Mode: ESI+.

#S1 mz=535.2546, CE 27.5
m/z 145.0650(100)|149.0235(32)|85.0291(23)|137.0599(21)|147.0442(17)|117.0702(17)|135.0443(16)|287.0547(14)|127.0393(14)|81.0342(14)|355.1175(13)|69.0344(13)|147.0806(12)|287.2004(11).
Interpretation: Ion formula probably C28H39O10+. Estimated probability 0.76.
Peak formulas, by exact mass: 69.0344: C4H5O+; 81.0342: C5H5O+; 85.0291: C4H5O2+; 117.0702: C9H9+; 127.0393: C6H7O3+; 135.0443: C8H7O2+; 137.0599: C8H9O2+; 145.0650: C10H9O+; 147.0442: C9H7O2+; 147.0806: C10H11O+; 149.0235: C8H5O3+; 287.2004: C19H27O2+

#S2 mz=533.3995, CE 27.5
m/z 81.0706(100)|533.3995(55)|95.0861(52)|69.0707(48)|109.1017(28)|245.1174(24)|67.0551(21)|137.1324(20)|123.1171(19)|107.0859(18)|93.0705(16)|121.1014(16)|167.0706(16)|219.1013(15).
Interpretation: By mass alone: 137.1324 C10H17+, 123.1171 C9H15+, 121.1014 C9H13+, 109.1017 C8H13+, 107.0859 C8H11+, 95.0861 C7H11+, 93.0705 C7H9+, 81.0706 C6H9+.

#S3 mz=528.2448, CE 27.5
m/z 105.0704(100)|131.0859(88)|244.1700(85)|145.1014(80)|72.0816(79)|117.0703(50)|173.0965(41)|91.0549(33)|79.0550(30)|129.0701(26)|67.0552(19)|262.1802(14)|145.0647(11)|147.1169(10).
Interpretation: Tentative formulas, best first: C25H38NO11+ (80% of fragment height). Under C25H38NO11+: main product ions: 262.1802 C16H24NO2+, 244.1700 C16H22NO+, 173.0965 C12H13O+, 147.1169 C11H15+, 145.1014 C11H13+, 145.0647 C10H9O+, 131.0859 C10H11+, 129.0701 C10H9+, 117.0703 C9H9+, 105.0704 C8H9+, 91.0549 C7H7+, 79.0550 C6H7+, 67.0552 C5H7+.

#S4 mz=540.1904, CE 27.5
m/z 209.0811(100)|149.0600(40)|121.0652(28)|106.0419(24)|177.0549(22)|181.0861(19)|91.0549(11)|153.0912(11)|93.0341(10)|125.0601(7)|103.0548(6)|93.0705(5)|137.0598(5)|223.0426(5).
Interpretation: By mass alone: 125.0601 C7H9O2+, 121.0652 C8H9O+, 103.0548 C8H7+, 93.0705 C7H9+, 93.0341 C6H5O+, 91.0549 C7H7+. Tentative formulas, best first: C19H35NNaO15+ (95% of fragment height).

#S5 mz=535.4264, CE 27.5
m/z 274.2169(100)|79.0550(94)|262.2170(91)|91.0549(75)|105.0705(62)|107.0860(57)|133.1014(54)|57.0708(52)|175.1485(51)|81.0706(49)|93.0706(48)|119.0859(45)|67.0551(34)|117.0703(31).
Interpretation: Tentative formulas, best first: C35H55N2O2+ (83% of fragment height). The first would be C35H54N2O2 as [M+H]+. Under C35H55N2O2+: main product ions: 274.2169 C18H28NO+, 262.2170 C17H28NO+, 175.1485 C13H19+, 133.1014 C10H13+, 119.0859 C9H11+, 117.0703 C9H9+, 107.0860 C8H11+, 105.0705 C8H9+, 93.0706 C7H9+, 91.0549 C7H7+, 81.0706 C6H9+, 79.0550 C6H7+, 67.0551 C5H7+, 57.0708 C4H9+.

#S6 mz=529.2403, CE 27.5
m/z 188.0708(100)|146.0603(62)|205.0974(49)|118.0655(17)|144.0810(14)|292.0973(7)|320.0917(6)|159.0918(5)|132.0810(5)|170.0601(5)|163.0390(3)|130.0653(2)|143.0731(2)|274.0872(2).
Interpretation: By mass alone: 159.0918 C10H11N2+, 144.0810 C10H10N+, 132.0810 C9H10N+, 118.0655 C8H8N+.

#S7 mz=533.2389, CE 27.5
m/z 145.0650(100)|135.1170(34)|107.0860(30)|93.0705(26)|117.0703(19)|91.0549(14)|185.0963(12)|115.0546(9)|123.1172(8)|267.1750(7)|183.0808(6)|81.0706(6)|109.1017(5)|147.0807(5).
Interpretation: Ion formula probably C28H37O10+. Estimated probability 0.60.
Peak formulas, by exact mass: 81.0706: C6H9+; 91.0549: C7H7+; 93.0705: C7H9+; 107.0860: C8H11+; 109.1017: C8H13+; 115.0546: C9H7+; 117.0703: C9H9+; 123.1172: C9H15+; 135.1170: C10H15+; 145.0650: C10H9O+; 147.0807: C10H11O+; 183.0808: C13H11O+; 185.0963: C13H13O+; 267.1750: C19H23O+

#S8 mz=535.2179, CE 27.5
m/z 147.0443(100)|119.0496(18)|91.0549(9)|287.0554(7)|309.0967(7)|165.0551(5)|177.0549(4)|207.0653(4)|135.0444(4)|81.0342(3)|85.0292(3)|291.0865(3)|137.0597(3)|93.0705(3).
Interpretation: Ion C27H35O11+, likely [M+H]+ of C27H34O11; structure open. Estimated probability 0.87.
Possible structures for C27H34O11 [M+H]+ (probability): O=C(O)CC1CCC(=O)C1CC=CCCOC1OC(COC(=O)C=Cc2ccc(O)cc2)C(O)C(O)C1O (in silico) 0.13; not listed 0.87
Peak formulas, by exact mass: 91.0549: C7H7+; 119.0496: C8H7O+; 147.0443: C9H7O2+; 165.0551: C9H9O3+; 287.0554: C15H11O6+; 309.0967: C15H17O7+

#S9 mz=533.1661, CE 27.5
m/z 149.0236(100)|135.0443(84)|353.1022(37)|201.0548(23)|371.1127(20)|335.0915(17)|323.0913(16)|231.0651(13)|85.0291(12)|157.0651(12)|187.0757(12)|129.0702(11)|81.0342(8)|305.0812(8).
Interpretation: [M+H]+ of C26H28O12; a weak lead is OCC1OC(OC2OC(c3ccc4c(c3)OCO4)C3COC(c4ccc5c(c4)OCO5)C23)C(O)C(O)C1O or something close to it. Estimated probability 0.51.
Possible structures for C26H28O12 [M+H]+ (probability): OCC1OC(OC2OC(c3ccc4c(c3)OCO4)C3COC(c4ccc5c(c4)OCO5)C23)C(O)C(O)C1O 0.24; Sesaminol glucoside, OCC1OC(Oc2cc3c(cc2C2OCC4C(c5ccc6c(c5)OCO6)OCC24)OCO3)C(O)C(O)C1O 0.05; not listed 0.71
Peak formulas, by exact mass: 81.0342: C5H5O+; 85.0291: C4H5O2+; 129.0702: C10H9+; 135.0443: C8H7O2+; 149.0236: C8H5O3+; 157.0651: C11H9O+; 187.0757: C12H11O2+; 201.0548: C12H9O3+; 231.0651: C13H11O4+; 305.0812: C19H13O4+; 323.0913: C19H15O5+; 335.0915: C20H15O5+; 353.1022: C20H17O6+; 371.1127: C20H19O7+

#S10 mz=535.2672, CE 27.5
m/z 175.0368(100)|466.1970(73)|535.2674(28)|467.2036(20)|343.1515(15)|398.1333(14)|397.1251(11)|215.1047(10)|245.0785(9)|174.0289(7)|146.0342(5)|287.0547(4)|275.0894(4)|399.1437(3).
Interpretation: Ion formula probably C30H40NaO7+. Estimated probability 0.79.
Peak formulas, by exact mass: 175.0368: C8H8NaO3+; 215.1047: C12H16NaO2+; 245.0785: C12H14NaO4+; 343.1515: C18H24NaO5+; 398.1333: C20H23NaO7+•; 466.1970: C25H31NaO7+•; 467.2036: C25H32NaO7+; 535.2674: precursor

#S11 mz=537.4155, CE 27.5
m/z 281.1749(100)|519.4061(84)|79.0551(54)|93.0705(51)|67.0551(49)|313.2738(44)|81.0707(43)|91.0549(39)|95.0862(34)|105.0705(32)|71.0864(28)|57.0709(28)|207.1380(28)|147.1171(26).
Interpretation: Ion formula probably C32H57O6+.
Peak formulas, by exact mass: 57.0709: C4H9+; 67.0551: C5H7+; 71.0864: C5H11+; 79.0551: C6H7+; 81.0707: C6H9+; 91.0549: C7H7+; 93.0705: C7H9+; 95.0862: C7H11+; 105.0705: C8H9+; 147.1171: C11H15+; 207.1380: C13H19O2+; 281.1749: C16H25O4+; 313.2738: C19H37O3+; 519.4061: C32H55O5+

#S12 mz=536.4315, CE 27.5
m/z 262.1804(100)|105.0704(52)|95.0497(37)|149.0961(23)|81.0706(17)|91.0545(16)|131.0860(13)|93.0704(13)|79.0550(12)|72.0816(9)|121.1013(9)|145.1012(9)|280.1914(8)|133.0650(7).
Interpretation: Ion formula probably C32H58NO5+. Estimated probability 0.83.
Peak formulas, by exact mass: 72.0816: C4H10N+; 79.0550: C6H7+; 81.0706: C6H9+; 91.0545: C7H7+; 93.0704: C7H9+; 95.0497: C6H7O+; 105.0704: C8H9+; 121.1013: C9H13+; 131.0860: C10H11+; 133.0650: C9H9O+; 145.1012: C11H13+; 149.0961: C10H13O+; 262.1804: C16H24NO2+; 280.1914: C16H26NO3+

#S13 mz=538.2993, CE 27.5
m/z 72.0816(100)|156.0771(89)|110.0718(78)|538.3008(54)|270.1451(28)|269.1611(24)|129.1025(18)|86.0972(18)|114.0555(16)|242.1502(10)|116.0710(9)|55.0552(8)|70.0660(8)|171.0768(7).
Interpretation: Ion C24H40N7O7+, likely [M+H]+ of C24H39N7O7; structure open. Class: Polypeptides. Estimated probability 0.82.
Peak formulas, by exact mass: 55.0552: C4H7+; 70.0660: C4H8N+; 72.0816: C4H10N+; 86.0972: C5H12N+; 110.0718: C5H8N3+; 114.0555: C5H8NO2+; 116.0710: C5H10NO2+; 129.1025: C6H13N2O+; 156.0771: C6H10N3O2+; 171.0768: C7H11N2O3+; 242.1502: C11H20N3O3+; 270.1451: C12H20N3O4+; 538.3008: precursor

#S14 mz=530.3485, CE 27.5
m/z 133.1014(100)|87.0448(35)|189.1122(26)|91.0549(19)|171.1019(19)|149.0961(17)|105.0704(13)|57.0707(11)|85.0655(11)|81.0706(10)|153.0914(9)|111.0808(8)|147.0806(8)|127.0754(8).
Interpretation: Ion C31H48NO6+, likely [M+NH4]+ of C31H44O6; structure open. Class: Benzene and substituted derivatives. Estimated probability 0.88.
Peak formulas, by exact mass: 57.0707: C4H9+; 81.0706: C6H9+; 85.0655: C5H9O+; 87.0448: C4H7O2+; 91.0549: C7H7+; 105.0704: C8H9+; 111.0808: C7H11O+; 127.0754: C7H11O2+; 133.1014: C10H13+; 147.0806: C10H11O+; 149.0961: C10H13O+; 153.0914: C9H13O2+; 171.1019: C9H15O3+; 189.1122: C9H17O4+

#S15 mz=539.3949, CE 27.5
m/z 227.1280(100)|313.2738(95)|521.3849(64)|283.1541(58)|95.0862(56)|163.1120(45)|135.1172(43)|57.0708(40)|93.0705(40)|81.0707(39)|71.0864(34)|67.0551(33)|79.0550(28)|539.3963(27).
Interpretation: Ion formula probably C31H55O7+.
Peak formulas, by exact mass: 57.0708: C4H9+; 67.0551: C5H7+; 71.0864: C5H11+; 79.0550: C6H7+; 81.0707: C6H9+; 93.0705: C7H9+; 95.0862: C7H11+; 135.1172: C10H15+; 163.1120: C11H15O+; 227.1280: C12H19O4+; 283.1541: C15H23O5+; 313.2738: C19H37O3+; 521.3849: C31H53O6+; 539.3963: precursor

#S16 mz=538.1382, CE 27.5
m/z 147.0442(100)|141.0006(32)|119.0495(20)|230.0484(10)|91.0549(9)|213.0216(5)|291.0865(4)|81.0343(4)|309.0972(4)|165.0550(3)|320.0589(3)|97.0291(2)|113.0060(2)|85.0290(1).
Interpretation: By mass alone: 91.0549 C7H7+. Tentative formulas, best first: C24H28NO11S+ (96% of fragment height).

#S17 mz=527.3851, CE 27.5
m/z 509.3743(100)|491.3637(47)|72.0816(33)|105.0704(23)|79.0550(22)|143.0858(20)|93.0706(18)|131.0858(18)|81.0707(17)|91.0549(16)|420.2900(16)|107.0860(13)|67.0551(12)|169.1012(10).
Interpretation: Ion formula probably C32H51N2O4+. Estimated probability 0.82.
Peak formulas, by exact mass: 67.0551: C5H7+; 72.0816: C4H10N+; 79.0550: C6H7+; 81.0707: C6H9+; 91.0549: C7H7+; 93.0706: C7H9+; 105.0704: C8H9+; 107.0860: C8H11+; 131.0858: C10H11+; 143.0858: C11H11+; 169.1012: C13H13+; 491.3637: C32H47N2O2+; 509.3743: C32H49N2O3+

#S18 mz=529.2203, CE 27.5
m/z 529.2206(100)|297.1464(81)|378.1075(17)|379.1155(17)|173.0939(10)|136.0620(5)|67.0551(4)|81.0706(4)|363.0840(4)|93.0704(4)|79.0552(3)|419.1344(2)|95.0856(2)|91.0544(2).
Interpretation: By mass alone: 136.0620 C5H6N5+. Tentative formulas, best first: C30H34NaO7+ (81% of fragment height).

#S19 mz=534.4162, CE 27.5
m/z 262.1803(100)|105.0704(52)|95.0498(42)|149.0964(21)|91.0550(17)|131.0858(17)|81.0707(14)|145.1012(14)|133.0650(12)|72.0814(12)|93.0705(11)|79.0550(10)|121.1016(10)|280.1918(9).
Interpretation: Ion formula probably C32H56NO5+. Estimated probability 0.80.
Peak formulas, by exact mass: 72.0814: C4H10N+; 79.0550: C6H7+; 81.0707: C6H9+; 91.0550: C7H7+; 93.0705: C7H9+; 95.0498: C6H7O+; 105.0704: C8H9+; 121.1016: C9H13+; 131.0858: C10H11+; 133.0650: C9H9O+; 145.1012: C11H13+; 149.0964: C10H13O+; 262.1803: C16H24NO2+; 280.1918: C16H26NO3+

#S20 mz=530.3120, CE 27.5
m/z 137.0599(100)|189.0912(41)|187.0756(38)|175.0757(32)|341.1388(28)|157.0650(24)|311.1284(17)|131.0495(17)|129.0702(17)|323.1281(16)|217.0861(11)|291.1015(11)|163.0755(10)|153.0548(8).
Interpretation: Ion formula probably C30H44NO7+. Estimated probability 0.65.
Peak formulas, by exact mass: 129.0702: C10H9+; 131.0495: C9H7O+; 137.0599: C8H9O2+; 153.0548: C8H9O3+; 157.0650: C11H9O+; 163.0755: C10H11O2+; 175.0757: C11H11O2+; 187.0756: C12H11O2+; 189.0912: C12H13O2+; 217.0861: C13H13O3+; 291.1015: C19H15O3+; 311.1284: C19H19O4+; 341.1388: C20H21O5+

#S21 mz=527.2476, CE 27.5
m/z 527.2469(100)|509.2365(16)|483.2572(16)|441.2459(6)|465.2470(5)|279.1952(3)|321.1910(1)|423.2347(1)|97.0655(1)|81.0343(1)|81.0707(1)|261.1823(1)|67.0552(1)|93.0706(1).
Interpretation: Ion C24H40NaO11+, likely [M+Na]+ of C24H40O11; structure open. Estimated probability 0.84.
Peak formulas, by exact mass: 67.0552: C5H7+; 81.0343: C5H5O+; 81.0707: C6H9+; 93.0706: C7H9+; 97.0655: C6H9O+; 261.1823: C15H26NaO2+; 279.1952: C17H27O3+; 321.1910: C15H29O7+; 441.2459: C21H38NaO8+; 465.2470: C23H38NaO8+; 483.2572: C23H40NaO9+; 509.2365: C24H38NaO10+; 527.2469: precursor

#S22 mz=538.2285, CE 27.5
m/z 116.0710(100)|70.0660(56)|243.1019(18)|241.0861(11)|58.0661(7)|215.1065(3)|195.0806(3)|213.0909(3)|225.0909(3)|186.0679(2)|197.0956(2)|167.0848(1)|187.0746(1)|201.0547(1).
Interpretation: Ion formula probably C26H36NO11+. Estimated probability 0.83.
Peak formulas, by exact mass: 58.0661: C3H8N+; 70.0660: C4H8N+; 116.0710: C5H10NO2+; 241.0861: C15H13O3+; 243.1019: C15H15O3+

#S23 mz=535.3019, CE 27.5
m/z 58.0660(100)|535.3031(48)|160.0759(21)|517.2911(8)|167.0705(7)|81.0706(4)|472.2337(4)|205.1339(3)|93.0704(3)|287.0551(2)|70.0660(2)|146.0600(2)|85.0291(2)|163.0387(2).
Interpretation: Ion formula probably C28H43N2O8+. Estimated probability 0.66.
Peak formulas, by exact mass: 58.0660: C3H8N+; 81.0706: C6H9+; 160.0759: C10H10NO+; 167.0705: C9H11O3+; 517.2911: C28H41N2O7+; 535.3031: precursor

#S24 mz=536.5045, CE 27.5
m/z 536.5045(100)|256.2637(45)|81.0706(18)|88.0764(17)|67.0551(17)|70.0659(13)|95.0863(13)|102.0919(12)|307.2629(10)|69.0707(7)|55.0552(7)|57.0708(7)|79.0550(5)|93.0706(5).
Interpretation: Ion formula probably C34H66NO3+. Estimated probability 0.66.
Peak formulas, by exact mass: 55.0552: C4H7+; 57.0708: C4H9+; 67.0551: C5H7+; 69.0707: C5H9+; 70.0659: C4H8N+; 79.0550: C6H7+; 81.0706: C6H9+; 88.0764: C4H10NO+; 93.0706: C7H9+; 95.0863: C7H11+; 102.0919: C5H12NO+; 256.2637: C16H34NO+; 307.2629: C20H35O2+; 536.5045: precursor

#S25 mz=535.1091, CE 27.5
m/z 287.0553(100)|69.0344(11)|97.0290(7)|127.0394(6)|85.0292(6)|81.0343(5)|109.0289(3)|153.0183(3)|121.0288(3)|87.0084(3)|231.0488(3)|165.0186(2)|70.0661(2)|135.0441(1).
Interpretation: [M+H]+ of C24H22O14; probably UNII-Y21Y84KXUM, O=C(O)CC(=O)OCC1OC(Oc2c(-c3ccc(O)cc3)oc3cc(O)cc(O)c3c2=O)C(O)C(O)C1O or a near isomer. Class: Flavonoids. Estimated probability 0.75.
Possible structures for C24H22O14 [M+H]+ (probability): UNII-Y21Y84KXUM, O=C(O)CC(=O)OCC1OC(Oc2c(-c3ccc(O)cc3)oc3cc(O)cc(O)c3c2=O)C(O)C(O)C1O 0.75; not listed 0.25
Peak formulas, by exact mass: 69.0344: C4H5O+; 81.0343: C5H5O+; 85.0292: C4H5O2+; 97.0290: C5H5O2+; 127.0394: C6H7O3+; 287.0553: C15H11O6+

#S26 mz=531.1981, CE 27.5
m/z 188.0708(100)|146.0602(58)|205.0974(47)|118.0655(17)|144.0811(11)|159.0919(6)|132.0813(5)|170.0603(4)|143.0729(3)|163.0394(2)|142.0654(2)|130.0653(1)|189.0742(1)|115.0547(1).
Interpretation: Tentative formulas, best first: C26H31N2O10+ (95% of fragment height); C27H35N2O5S2+ (98% of fragment height). Under C26H31N2O10+: peaks explained: 205.0974 C11H13N2O2+, 188.0708 C11H10NO2+, 159.0919 C10H11N2+, 146.0602 C9H8NO+, 144.0811 C10H10N+, 132.0813 C9H10N+, 118.0655 C8H8N+.

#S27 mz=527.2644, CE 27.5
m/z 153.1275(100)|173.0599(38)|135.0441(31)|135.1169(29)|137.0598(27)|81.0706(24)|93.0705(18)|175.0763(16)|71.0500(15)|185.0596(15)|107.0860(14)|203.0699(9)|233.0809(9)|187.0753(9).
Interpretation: Ion formula probably C30H39O8+. Estimated probability 0.85.
Peak formulas, by exact mass: 71.0500: C4H7O+; 81.0706: C6H9+; 93.0705: C7H9+; 107.0860: C8H11+; 135.0441: C8H7O2+; 135.1169: C10H15+; 137.0598: C8H9O2+; 153.1275: C10H17O+; 173.0599: C11H9O2+; 175.0763: C11H11O2+; 185.0596: C12H9O2+; 187.0753: C12H11O2+; 203.0699: C12H11O3+; 233.0809: C13H13O4+

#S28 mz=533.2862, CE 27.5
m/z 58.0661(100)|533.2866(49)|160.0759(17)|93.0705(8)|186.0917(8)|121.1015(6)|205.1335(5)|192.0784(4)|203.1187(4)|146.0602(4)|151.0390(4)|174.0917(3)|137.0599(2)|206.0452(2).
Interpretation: By mass alone: 121.1015 C9H13+, 93.0705 C7H9+.

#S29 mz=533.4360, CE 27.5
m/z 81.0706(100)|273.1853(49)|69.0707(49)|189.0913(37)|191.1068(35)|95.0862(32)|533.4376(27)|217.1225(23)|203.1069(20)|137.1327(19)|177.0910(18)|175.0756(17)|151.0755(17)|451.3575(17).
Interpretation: Ion formula probably C37H57O2+. Estimated probability 0.54.
Peak formulas, by exact mass: 69.0707: C5H9+; 81.0706: C6H9+; 95.0862: C7H11+; 137.1327: C10H17+; 151.0755: C9H11O2+; 175.0756: C11H11O2+; 177.0910: C11H13O2+; 189.0913: C12H13O2+; 191.1068: C12H15O2+; 203.1069: C13H15O2+; 217.1225: C14H17O2+; 273.1853: C18H25O2+; 451.3575: C31H47O2+; 533.4376: precursor

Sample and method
Species named by the depositors: Zanthoxylum armatum
Instrument: Q Exactive
Title: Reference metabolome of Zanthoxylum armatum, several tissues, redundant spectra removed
